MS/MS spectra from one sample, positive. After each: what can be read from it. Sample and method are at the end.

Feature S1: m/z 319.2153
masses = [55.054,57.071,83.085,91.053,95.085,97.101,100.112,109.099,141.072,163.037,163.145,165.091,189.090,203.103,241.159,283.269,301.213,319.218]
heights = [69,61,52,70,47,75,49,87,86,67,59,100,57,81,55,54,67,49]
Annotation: Small ions: 100.112 C6H14N+, 97.101 C7H13+, 95.085 C7H11+, 83.085 C6H11+, 57.071 C4H9+, 55.054 C4H7+.

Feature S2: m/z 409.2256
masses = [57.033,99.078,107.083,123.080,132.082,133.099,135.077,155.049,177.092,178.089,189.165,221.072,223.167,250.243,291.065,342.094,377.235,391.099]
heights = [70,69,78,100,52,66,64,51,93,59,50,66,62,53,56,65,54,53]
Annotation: Small ions: 132.082 C9H10N+, 57.033 C3H5O+.

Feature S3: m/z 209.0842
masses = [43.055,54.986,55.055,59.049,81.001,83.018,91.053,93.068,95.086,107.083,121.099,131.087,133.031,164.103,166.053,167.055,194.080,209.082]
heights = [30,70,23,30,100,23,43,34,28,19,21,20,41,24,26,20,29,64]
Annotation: Small ions: 95.086 C7H11+, 59.049 C3H7O+, 55.055 C4H7+, 43.055 C3H7+.

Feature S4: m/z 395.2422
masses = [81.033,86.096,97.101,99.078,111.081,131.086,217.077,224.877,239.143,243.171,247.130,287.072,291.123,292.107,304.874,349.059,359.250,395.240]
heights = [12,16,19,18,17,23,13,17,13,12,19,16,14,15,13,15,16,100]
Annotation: Small ions: 131.086 C10H11+, 111.081 C7H11O+, 97.101 C7H13+, 86.096 C5H12N+.

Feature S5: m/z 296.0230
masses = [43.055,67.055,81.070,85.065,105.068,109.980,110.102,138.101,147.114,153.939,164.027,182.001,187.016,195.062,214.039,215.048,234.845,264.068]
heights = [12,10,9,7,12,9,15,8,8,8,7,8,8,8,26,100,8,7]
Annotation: Tentatively Diclofenac, O=C(O)Cc1ccccc1Nc1c(Cl)cccc1Cl (C14H11Cl2NO2, [M+H]+). Likely class: Benzene and substituted derivatives.
Possible structures for C14H11Cl2NO2 [M+H]+ (probability): Diclofenac, O=C(O)Cc1ccccc1Nc1c(Cl)cccc1Cl, p=0.62; 2-[2-(2,3-dichloroanilino)phenyl]acetic acid, O=C(O)Cc1ccccc1Nc1cccc(Cl)c1Cl, p=0.03; none of these, p=0.35
Annotated peaks: 43.055 = C3H7+; 67.055 = C5H7+; 81.070 = C6H9+; 85.065 = C5H9O+; 182.001 = C8H5ClNO2+; 215.048 = C13H10ClN+•

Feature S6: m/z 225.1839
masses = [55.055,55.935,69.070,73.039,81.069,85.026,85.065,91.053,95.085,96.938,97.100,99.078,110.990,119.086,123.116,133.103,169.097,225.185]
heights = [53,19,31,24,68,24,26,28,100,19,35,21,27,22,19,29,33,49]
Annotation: Tentative composition C14H25O2+.
Annotated peaks: 55.055 = C4H7+; 69.070 = C5H9+; 81.069 = C6H9+; 85.065 = C5H9O+; 91.053 = C7H7+; 95.085 = C7H11+; 97.100 = C7H13+; 119.086 = C9H11+; 123.116 = C9H15+; 225.185 = precursor

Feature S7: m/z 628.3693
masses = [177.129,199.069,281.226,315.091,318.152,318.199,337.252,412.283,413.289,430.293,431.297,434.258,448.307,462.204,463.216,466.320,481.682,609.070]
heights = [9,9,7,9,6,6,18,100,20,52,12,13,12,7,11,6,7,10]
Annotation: C32H54NO11+; most likely C32H53NO11 as [M+H]+. No structure assigned. Likely class: Steroids and steroid derivatives.
Possible structures for C32H53NO11 [M+H]+ (probability): CC(CCC(=O)NCC(=O)O)C1CCC2C3C(O)CC4CC(OC5OC(CO)C(O)C(O)C5O)CCC4(C)C3CC(O)C12C (in silico), p=0.10; none of these, p=0.90
Annotated peaks: 281.226 = C21H29+; 315.091 = C10H19O11+; 318.152 = C14H24NO7+; 337.252 = C24H33O+; 412.283 = C23H40O6+•; 430.293 = C26H40NO4+; 448.307 = C26H42NO5+; 463.216 = C21H35O11+

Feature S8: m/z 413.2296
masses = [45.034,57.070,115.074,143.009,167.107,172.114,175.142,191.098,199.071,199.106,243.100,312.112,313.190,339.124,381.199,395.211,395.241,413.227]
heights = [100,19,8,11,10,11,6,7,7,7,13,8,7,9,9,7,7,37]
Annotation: Tentative composition C23H34NaO5+.
Annotated peaks: 45.034 = C2H5O+; 57.070 = C4H9+; 115.074 = C6H11O2+; 167.107 = C10H15O2+; 199.071 = C11H12NaO2+; 413.227 = precursor

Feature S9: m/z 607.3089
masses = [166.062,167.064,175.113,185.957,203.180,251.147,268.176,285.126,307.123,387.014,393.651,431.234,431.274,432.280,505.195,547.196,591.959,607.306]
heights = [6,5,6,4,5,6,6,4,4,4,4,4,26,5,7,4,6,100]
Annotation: Tentative composition C30H48NaO11+.

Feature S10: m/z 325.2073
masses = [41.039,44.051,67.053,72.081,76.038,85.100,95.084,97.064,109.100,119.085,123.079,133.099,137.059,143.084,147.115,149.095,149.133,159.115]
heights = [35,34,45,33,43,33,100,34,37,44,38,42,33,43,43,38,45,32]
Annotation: Small ions: 149.133 C11H17+, 119.085 C9H11+, 85.100 C6H13+, 76.038 C2H6NO2+, 72.081 C4H10N+, 41.039 C3H5+.

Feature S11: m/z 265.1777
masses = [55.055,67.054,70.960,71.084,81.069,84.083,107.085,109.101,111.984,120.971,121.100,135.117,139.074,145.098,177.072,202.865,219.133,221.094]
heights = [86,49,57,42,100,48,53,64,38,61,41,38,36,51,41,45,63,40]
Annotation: Small ions: 135.117 C10H15+, 109.101 C8H13+, 107.085 C8H11+, 67.054 C5H7+, 55.055 C4H7+.

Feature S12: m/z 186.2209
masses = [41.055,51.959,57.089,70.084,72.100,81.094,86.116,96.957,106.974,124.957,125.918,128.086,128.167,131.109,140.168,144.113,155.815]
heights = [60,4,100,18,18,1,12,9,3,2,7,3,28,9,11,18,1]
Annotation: The ion is C12H28N+. A better scan would help confirm this. Much of the strong signal is not assigned to this ion.

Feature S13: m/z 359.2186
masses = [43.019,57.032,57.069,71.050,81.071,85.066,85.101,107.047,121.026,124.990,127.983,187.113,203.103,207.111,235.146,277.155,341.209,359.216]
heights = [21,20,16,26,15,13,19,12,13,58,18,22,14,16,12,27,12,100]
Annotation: Neutral losses: H2O to 341.209. Small ions: 85.101 C6H13+, 85.066 C5H9O+, 81.071 C6H9+, 71.050 C4H7O+, 57.069 C4H9+, 57.032 C3H5O+, 43.019 C2H3O+.

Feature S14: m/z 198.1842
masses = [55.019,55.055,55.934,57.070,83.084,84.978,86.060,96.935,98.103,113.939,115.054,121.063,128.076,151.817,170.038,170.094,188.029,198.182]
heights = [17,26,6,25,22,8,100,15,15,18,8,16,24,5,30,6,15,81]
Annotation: Ranked ion formulas (unconfirmed): C12H24NO+ (32% of fragment height). Small ions: 86.060 C4H8NO+, 57.070 C4H9+, 55.055 C4H7+, 55.019 C3H3O+.

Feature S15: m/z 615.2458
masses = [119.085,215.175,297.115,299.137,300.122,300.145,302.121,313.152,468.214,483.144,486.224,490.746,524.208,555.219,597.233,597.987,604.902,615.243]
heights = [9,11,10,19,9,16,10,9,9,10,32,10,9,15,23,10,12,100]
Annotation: Ranked ion formulas (unconfirmed): C36H34F3N2O4+ (82% of fragment height); C30H36FN4O9+ (82% of fragment height). Neutral losses: H2O to 597.233. Small ions: 119.085 C9H11+.

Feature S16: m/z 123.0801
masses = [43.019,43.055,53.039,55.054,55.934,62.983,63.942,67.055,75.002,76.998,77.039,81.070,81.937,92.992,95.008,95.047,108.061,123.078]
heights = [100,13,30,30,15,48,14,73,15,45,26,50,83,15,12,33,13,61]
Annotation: Neutral losses: C2H2O to 81.070. Small ions: 81.070 C6H9+, 77.039 C6H5+, 67.055 C5H7+, 55.054 C4H7+, 53.039 C4H5+, 43.055 C3H7+, 43.019 C2H3O+.

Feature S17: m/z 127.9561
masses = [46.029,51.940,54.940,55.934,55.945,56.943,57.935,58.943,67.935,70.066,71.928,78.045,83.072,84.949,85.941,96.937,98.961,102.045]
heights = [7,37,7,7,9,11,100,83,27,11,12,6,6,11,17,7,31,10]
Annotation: Reads as inorganic or metal-containing ion.

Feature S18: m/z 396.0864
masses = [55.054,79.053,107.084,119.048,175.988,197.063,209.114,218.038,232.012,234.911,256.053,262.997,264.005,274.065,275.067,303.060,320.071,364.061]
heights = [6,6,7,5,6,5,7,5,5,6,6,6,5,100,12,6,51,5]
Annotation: Ranked ion formulas (unconfirmed): C16H18N3O7S+ (88% of fragment height). Small ions: 55.054 C4H7+.

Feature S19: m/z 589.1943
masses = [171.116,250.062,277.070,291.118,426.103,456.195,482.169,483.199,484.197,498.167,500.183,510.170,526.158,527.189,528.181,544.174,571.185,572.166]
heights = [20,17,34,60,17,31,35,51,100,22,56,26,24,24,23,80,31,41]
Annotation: Tentative composition C27H33N4O9S+.
Possible structures for C27H32N4O9S [M+H]+ (probability): CN(C)c1cc(C#CCNS(C)(=O)=O)c(O)c2c1CC1CC3C(N(C)C)C(=O)C(C(N)=O)=C(O)C3(O)C(=O)C1=C2O, p=0.38; CN(C)c1cc(C#CCNS(C)(=O)=O)c(O)c2c1CC1CC3C(N(C)C)C(=O)C(C(N)=O)C(=O)C3(O)C(=O)C1C2=O, p=0.04; none of these, p=0.58
Annotated peaks: 171.116 = C13H15+; 483.199 = C25H29N3O7+•; 484.197 = C26H30NO8+; 498.167 = C25H28N3O6S+ (C2H5NO3 lost); 500.183 = C25H30N3O6S+ (C2H3NO3 lost); 510.170 = C26H28N3O6S+ (CH5NO3 lost); 528.181 = C26H30N3O7S+ (CH3NO2 lost); 544.174 = C26H30N3O8S+ (CH3NO lost); 571.185 = C27H31N4O8S+ (H2O lost); 572.166 = C27H30N3O9S+ (NH3 lost)

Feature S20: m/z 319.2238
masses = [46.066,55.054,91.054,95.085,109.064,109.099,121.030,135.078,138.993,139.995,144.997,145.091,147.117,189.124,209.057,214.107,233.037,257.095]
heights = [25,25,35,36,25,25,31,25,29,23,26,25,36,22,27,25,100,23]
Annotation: Small ions: 91.054 C7H7+, 55.054 C4H7+.

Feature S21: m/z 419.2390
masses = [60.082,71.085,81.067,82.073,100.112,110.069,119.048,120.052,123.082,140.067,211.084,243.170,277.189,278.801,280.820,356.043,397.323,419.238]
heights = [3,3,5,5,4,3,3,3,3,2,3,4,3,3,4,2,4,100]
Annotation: Small ions: 100.112 C6H14N+, 71.085 C5H11+, 60.082 C3H10N+.

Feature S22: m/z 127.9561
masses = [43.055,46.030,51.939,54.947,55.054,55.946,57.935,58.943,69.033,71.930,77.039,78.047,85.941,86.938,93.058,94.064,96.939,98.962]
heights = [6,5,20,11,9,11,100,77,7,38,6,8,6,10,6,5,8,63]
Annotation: Reads as inorganic or metal-containing ion.

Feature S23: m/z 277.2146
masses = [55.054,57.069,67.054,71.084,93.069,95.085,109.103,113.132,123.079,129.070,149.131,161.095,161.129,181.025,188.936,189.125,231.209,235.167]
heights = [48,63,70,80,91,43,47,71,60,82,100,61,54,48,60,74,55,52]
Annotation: Neutral losses: C3H6 to 235.167, CH2O2 to 231.209. Small ions: 113.132 C8H17+, 95.085 C7H11+, 67.054 C5H7+, 57.069 C4H9+, 55.054 C4H7+.

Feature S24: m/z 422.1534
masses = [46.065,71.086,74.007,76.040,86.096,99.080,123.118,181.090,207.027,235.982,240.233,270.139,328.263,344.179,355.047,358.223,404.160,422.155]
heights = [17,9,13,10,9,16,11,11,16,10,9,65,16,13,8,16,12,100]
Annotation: Small ions: 86.096 C5H12N+, 76.040 C2H6NO2+, 71.086 C5H11+, 46.065 C2H8N+.

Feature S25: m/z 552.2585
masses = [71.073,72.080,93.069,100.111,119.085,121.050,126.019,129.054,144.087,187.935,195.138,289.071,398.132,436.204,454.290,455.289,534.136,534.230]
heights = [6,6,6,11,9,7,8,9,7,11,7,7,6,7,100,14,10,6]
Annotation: Small ions: 126.019 C5H4NO3+, 100.111 C6H14N+, 93.069 C7H9+, 72.080 C4H10N+.

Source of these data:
Sample origin: Homo sapiens
MS platform: 6545 Q-TOF LC/MS
Dataset: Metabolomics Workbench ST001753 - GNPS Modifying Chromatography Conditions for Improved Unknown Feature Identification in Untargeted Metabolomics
Tags: GNPS
Accession: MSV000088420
